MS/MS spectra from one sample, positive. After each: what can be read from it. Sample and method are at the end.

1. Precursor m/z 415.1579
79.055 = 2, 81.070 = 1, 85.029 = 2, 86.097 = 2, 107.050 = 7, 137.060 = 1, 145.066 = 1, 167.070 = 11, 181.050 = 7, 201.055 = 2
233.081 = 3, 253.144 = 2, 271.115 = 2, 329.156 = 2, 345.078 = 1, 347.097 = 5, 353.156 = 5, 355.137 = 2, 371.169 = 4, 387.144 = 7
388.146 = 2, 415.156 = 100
Losses from the precursor: CO2 to 371.169, C5H8 to 347.097. By mass alone: 107.050 C7H7O+, 86.097 C5H12N+, 85.029 C4H5O2+, 81.070 C6H9+, 79.055 C6H7+. Possible markers: 86.097 (leucine or isoleucine immonium). Eluted at 545 s.

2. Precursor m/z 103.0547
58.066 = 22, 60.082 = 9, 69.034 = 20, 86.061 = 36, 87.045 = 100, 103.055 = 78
The ion is C8H7+. May be an in-source fragment. Much of the strong signal is not assigned to this ion. Eluted at 546 s.

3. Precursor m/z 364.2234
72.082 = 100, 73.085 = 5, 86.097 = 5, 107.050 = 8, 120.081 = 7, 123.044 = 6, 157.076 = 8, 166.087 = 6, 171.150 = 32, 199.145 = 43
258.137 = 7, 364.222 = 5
[M+H]+ of C19H29N3O4; probably Val-Val-Phe, CC(C)C(N)C(=O)NC(C(=O)NC(Cc1ccccc1)C(=O)O)C(C)C or a near isomer. Likely class: Polypeptides. (p = 0.75). Eluted at 546 s.
Chance of each structure for C19H29N3O4 [M+H]+: Val-Val-Phe, CC(C)C(N)C(=O)NC(C(=O)NC(Cc1ccccc1)C(=O)O)C(C)C: 0.75; not listed: 0.25
Assigned peaks: 364.222 C19H30N3O4+ (precursor); 199.145 C10H19N2O2+; 171.150 C9H19N2O+; 166.087 C9H12NO2+; 157.076 C10H9N2+; 123.044 C7H7O2+; 120.081 C8H10N+; 107.050 C7H7O+; 86.097 C5H12N+; 72.082 C4H10N+

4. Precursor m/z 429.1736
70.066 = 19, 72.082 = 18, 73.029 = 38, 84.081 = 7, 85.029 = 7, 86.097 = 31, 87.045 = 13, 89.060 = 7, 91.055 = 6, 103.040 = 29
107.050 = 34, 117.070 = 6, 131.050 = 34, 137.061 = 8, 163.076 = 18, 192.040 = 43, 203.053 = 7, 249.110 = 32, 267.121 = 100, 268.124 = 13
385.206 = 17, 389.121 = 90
Losses from the precursor: C6H10O5 to 267.121, C6H12O6 to 249.110. By mass alone: 137.061 C8H9O2+, 117.070 C9H9+, 107.050 C7H7O+, 103.040 C4H7O3+, 91.055 C7H7+, 89.060 C4H9O2+, 87.045 C4H7O2+, 86.097 C5H12N+, 85.029 C4H5O2+, 84.081 C5H10N+, 72.082 C4H10N+, 70.066 C4H8N+. Possible markers: 86.097 (leucine or isoleucine immonium), 70.066 (proline immonium). Eluted at 546 s.

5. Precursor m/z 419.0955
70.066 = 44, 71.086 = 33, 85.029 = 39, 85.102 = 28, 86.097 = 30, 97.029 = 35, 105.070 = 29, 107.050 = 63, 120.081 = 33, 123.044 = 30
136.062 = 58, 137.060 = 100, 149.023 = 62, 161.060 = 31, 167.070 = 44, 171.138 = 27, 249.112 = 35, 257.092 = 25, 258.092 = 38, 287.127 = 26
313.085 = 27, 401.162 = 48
By mass alone: 171.138 C10H19O2+, 149.023 C8H5O3+, 136.062 C5H6N5+, 123.044 C7H7O2+, 120.081 C8H10N+, 107.050 C7H7O+, 105.070 C8H9+, 97.029 C5H5O2+, 86.097 C5H12N+, 85.102 C6H13+, 85.029 C4H5O2+, 71.086 C5H11+. Possible markers: 149.023 (phthalate), 136.062 (protonated adenine), 120.081 (phenylalanine immonium). Eluted at 547 s.

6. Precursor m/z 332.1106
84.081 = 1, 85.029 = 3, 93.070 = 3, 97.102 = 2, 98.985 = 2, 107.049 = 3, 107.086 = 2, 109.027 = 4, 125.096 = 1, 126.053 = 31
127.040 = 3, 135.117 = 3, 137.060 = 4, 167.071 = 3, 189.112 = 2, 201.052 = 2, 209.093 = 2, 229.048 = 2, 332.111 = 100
Tentative composition C15H19NNaO6+. (p = 0.65). Eluted at 548 s.
Assigned peaks: 332.111 C15H19NNaO6+ (precursor); 229.048 C11H10NaO4+; 201.052 C10H10NaO3+; 189.112 C9H17O4+; 167.071 C9H11O3+; 137.060 C8H9O2+; 135.117 C10H15+; 127.040 C6H7O3+; 126.053 C4H9NNaO2+; 125.096 C8H13O+; 109.027 C4H6NaO2+; 107.086 C8H11+; 107.049 C7H7O+; 97.102 C7H13+; 93.070 C7H9+; 85.029 C4H5O2+; 84.081 C5H10N+

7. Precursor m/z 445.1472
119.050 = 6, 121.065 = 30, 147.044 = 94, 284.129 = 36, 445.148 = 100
Ion C21H26NaO9+, likely [M+Na]+ of C21H26O9; structure open. (p = 0.79). Eluted at 548 s.
Chance of each structure for C21H26O9 [M+Na]+: COc1cc(C(O)C(CO)Oc2c(OC)cc(C(=O)CCO)cc2OC)ccc1O: 0.13; not listed: 0.87
Assigned peaks: 445.148 C21H26NaO9+ (precursor); 147.044 C9H7O2+; 121.065 C8H9O+; 119.050 C8H7O+

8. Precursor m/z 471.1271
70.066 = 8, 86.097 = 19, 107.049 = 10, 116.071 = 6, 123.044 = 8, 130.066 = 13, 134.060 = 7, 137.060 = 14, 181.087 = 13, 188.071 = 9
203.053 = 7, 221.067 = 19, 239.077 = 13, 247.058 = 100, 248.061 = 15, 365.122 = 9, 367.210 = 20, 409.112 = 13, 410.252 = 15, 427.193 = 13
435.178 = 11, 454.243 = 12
By mass alone: 137.060 C8H9O2+, 134.060 C8H8NO+, 130.066 C9H8N+, 123.044 C7H7O2+, 107.049 C7H7O+, 86.097 C5H12N+, 70.066 C4H8N+. Possible markers: 86.097 (leucine or isoleucine immonium). Eluted at 548 s.

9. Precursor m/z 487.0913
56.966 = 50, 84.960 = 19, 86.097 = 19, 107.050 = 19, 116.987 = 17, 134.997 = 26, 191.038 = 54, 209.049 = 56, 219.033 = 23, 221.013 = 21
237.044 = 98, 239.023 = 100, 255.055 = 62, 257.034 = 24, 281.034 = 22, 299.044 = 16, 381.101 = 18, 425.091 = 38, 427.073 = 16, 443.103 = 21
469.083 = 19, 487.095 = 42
Probably not a sample metabolite as such: calcium adduct ion, CaC14H27N2O12S+. (p = 0.53). Eluted at 548 s.

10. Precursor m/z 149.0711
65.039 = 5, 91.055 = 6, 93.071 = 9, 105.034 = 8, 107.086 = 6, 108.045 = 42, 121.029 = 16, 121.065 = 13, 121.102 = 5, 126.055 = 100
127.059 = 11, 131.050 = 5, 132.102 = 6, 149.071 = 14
Tentative composition C8H9N2O+. Eluted at 549 s.

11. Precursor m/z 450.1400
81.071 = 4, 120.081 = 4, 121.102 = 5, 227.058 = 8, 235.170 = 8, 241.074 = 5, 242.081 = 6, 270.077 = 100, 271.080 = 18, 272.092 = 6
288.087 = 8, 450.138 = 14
Ion C21H24NO10+, likely [M+H]+ of C21H23NO10; structure open. (p = 0.84). Eluted at 549 s.
Assigned peaks: 450.138 C21H24NO10+ (precursor); 288.087 C15H14NO5+; 272.092 C15H14NO4+; 270.077 C15H12NO4+; 242.081 C14H12NO3+; 121.102 C9H13+; 120.081 C8H10N+; 81.071 C6H9+

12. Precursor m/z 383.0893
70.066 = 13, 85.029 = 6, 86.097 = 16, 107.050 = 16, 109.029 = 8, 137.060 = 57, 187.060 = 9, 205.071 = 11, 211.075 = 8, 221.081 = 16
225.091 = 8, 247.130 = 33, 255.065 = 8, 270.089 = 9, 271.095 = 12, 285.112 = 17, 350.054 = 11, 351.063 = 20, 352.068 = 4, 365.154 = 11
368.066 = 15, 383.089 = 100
Losses from the precursor: H3PO4 to 285.112. By mass alone: 109.029 C6H5O2+, 107.050 C7H7O+, 86.097 C5H12N+, 85.029 C4H5O2+. Possible markers: 86.097 (leucine or isoleucine immonium). Eluted at 549 s.

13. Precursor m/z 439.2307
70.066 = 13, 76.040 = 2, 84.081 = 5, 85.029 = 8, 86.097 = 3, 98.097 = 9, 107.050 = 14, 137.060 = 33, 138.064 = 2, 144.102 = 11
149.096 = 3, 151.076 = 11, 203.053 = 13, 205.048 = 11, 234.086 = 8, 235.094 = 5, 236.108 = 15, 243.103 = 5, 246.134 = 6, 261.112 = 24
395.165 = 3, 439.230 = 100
By mass alone: 144.102 C7H14NO2+, 137.060 C8H9O2+, 107.050 C7H7O+, 98.097 C6H12N+, 86.097 C5H12N+, 85.029 C4H5O2+, 84.081 C5H10N+, 76.040 C2H6NO2+. Eluted at 550 s.

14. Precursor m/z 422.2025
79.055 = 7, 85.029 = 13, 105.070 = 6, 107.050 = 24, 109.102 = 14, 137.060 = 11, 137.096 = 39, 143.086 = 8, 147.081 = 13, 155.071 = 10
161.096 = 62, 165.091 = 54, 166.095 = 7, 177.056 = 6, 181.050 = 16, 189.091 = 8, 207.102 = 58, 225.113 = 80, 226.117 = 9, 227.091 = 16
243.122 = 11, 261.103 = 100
Ion C18H32NO10+, likely [M+NH4]+ of C18H28O10; structure open. (p = 0.87). Eluted at 551 s.
Assigned peaks: 227.091 C11H15O5+; 225.113 C12H17O4+; 207.102 C12H15O3+; 189.091 C12H13O2+; 181.050 C9H9O4+; 177.056 C10H9O3+; 165.091 C10H13O2+; 161.096 C11H13O+; 155.071 C8H11O3+; 147.081 C10H11O+; 143.086 C11H11+; 137.096 C9H13O+; 137.060 C8H9O2+; 109.102 C8H13+; 107.050 C7H7O+; 105.070 C8H9+; 85.029 C4H5O2+; 79.055 C6H7+

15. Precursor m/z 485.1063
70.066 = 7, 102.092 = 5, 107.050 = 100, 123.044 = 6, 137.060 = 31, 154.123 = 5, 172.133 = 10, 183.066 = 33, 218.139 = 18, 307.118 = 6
Tentative composition C22H22NaO11+. Another ion of the same compound would help confirm this. (p = 0.89). Eluted at 551 s.
Assigned peaks: 183.066 C9H11O4+; 137.060 C8H9O2+; 123.044 C7H7O2+; 107.050 C7H7O+

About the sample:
Organism: Cyrtopodium glutiniferum
Instrument: Q Exactive Plus
Study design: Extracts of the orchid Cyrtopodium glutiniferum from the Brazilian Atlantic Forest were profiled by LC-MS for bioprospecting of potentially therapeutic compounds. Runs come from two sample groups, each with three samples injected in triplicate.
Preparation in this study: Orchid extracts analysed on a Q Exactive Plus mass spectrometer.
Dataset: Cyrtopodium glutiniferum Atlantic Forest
